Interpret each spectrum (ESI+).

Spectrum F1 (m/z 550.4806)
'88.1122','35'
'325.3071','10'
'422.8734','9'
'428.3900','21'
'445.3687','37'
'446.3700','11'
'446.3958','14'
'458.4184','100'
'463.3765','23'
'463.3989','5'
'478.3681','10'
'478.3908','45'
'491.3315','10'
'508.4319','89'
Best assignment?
Neutral losses: C3H6 to 508.4319. Low-mass fragments fit 88.1122 C5H14N+. Retention time: 5.1 min.

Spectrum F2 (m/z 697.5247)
'514.4600','20'
'638.4525','30' [C34H66NNaO6P+ loss of C3H9N]
'679.3642','4'
'697.5275','100' [C37H75N2NaO6P+ precursor]
Annotation?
Likely formula C37H75N2O6P ([M+Na]+, ion C37H75N2NaO6P+). Likely class: Sphingolipids. Estimated probability 0.98. Retention time: 5.2 min.

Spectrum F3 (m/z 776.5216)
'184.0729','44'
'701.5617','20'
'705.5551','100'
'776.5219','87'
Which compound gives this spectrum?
Best ion formula, uncertain: C44H75NO8P+. Retention time: 5.3 min.

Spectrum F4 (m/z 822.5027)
'184.0723','7'
'219.1741','7'
'576.2674','7'
'604.3371','4'
'632.3367','12'
'639.5009','3'
'675.5391','3'
'688.3942','27'
'744.4536','8' [C42H63N3NaO7+ loss of C6H6]
'758.5699','12'
'763.4880','3'
'800.5206','5'
'817.5618','56'
'822.5026','100' [C48H69N3NaO7+ precursor]
Identity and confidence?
Best ion formula, uncertain: C48H69N3NaO7+. Another ion of the same compound would help confirm this. Estimated probability 0.55. Retention time: 5.2 min.

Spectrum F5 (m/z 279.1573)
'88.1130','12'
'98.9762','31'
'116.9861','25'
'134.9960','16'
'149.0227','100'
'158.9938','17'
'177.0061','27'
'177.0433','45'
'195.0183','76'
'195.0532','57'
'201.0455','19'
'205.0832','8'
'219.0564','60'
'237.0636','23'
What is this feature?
Likely formula C16H22O4 ([M+H]+, ion C16H23O4+). Much of the strong signal is not assigned to this ion. Retention time: 5.2 min.

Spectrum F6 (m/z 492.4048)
'102.1285','28' [C6H16N+]
'149.0226','15' [C8H5O3+]
'279.1557','10'
'391.2841','100' [C24H39O4+]
'391.3064','11'
'415.3618','9'
'419.2373','12'
'419.3508','18' [C27H47O3+ loss of C3H7NO]
'436.3438','91' [C26H46NO4+ loss of C4H8]
'461.3594','12' [C29H49O4+ loss of CH5N]
'475.2928','13'
'475.3090','17'
'478.3855','96' [C29H52NO4+ loss of CH2]
'492.4033','13' [C30H54NO4+ precursor]
What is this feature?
Best ion formula, uncertain: C30H54NO4+. A better scan would help confirm this. Estimated probability 0.66. Retention time: 5.3 min.

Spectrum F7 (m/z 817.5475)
'163.1115','6' [C11H15O+]
'184.0734','15'
'219.1745','11' [C15H23O+]
'470.2288','4' [C25H32N3O6+]
'526.2934','4'
'576.2706','9' [C32H38N3O7+]
'632.3338','17' [C36H46N3O7+]
'675.5447','23'
'688.3958','36' [C40H54N3O7+]
'698.5243','5' [C45H68N3O3+]
'744.4565','16' [C44H62N3O7+ loss of C4H11N]
'758.5706','67'
'800.5232','6' [C48H70N3O7+ loss of NH3]
'817.5564','100' [C48H73N4O7+ precursor]
Best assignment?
Best ion formula, uncertain: C48H73N4O7+. A better scan would help confirm this. Estimated probability 0.68. Retention time: 5.1 min.

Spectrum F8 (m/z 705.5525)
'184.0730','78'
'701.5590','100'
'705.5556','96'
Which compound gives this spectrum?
Best ion formula, uncertain: C38H78N2O7P+. Retention time: 5.3 min.

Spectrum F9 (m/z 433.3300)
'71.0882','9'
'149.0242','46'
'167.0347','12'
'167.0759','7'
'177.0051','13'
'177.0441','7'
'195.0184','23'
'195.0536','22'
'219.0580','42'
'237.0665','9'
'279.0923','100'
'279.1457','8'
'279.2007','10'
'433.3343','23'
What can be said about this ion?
Best ion formula, uncertain: C27H45O4+. A better scan would help confirm this. Much of the strong signal is not assigned to this ion. Retention time: 5.2 min.

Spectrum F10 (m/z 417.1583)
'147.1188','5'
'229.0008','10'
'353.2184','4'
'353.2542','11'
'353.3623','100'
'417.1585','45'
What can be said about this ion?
Best ion formula, uncertain: C19H31O6P2+. A better scan would help confirm this. Much of the strong signal is not assigned to this ion. Retention time: 5.2 min.

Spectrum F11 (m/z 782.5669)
'184.0726','27' [C5H15NO4P+]
'608.4745','4'
'621.3121','5'
'630.4456','2' [C34H65NO7P+]
'666.3685','7'
'752.5261','54' [C42H75NO8P+ loss of C2H6]
'782.5721','100' [C44H81NO8P+ precursor]
What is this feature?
Likely formula C44H80NO8P ([M+H]+, ion C44H81NO8P+). Estimated probability 0.71. Retention time: 5.2 min.

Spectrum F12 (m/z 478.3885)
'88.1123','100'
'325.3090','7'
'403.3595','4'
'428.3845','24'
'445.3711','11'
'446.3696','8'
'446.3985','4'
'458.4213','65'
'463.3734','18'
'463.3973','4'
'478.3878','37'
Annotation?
Best ion formula, uncertain: C29H52NO4+. A better scan would help confirm this. Retention time: 5.1 min.

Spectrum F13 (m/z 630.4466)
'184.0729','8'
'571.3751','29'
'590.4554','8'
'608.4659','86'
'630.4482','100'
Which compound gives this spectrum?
Best ion formula, uncertain: C32H66NNaO7P+. Retention time: 5.2 min.

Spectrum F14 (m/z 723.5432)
'184.0729','2'
'540.4745','15'
'664.4685','21' [C36H68NNaO6P+ loss of C3H9N]
'675.5428','5'
'723.5408','100' [C39H77N2NaO6P+ precursor]
Best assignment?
Likely formula C39H77N2O6P ([M+Na]+, ion C39H77N2NaO6P+). Likely class: Sphingolipids. Estimated probability 0.83. Retention time: 5.3 min.

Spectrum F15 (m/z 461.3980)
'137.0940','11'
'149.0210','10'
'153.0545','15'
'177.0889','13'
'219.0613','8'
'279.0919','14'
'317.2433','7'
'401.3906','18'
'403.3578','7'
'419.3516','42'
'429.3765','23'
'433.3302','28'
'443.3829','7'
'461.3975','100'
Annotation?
Best ion formula, uncertain: C30H53O3+. A better scan would help confirm this. Retention time: 5.2 min.

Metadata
Source: Mus musculus
Sample: material: plasma; time: 10 months; treatment: maternal Mediterranean high-fat diet, no BPA
Dataset: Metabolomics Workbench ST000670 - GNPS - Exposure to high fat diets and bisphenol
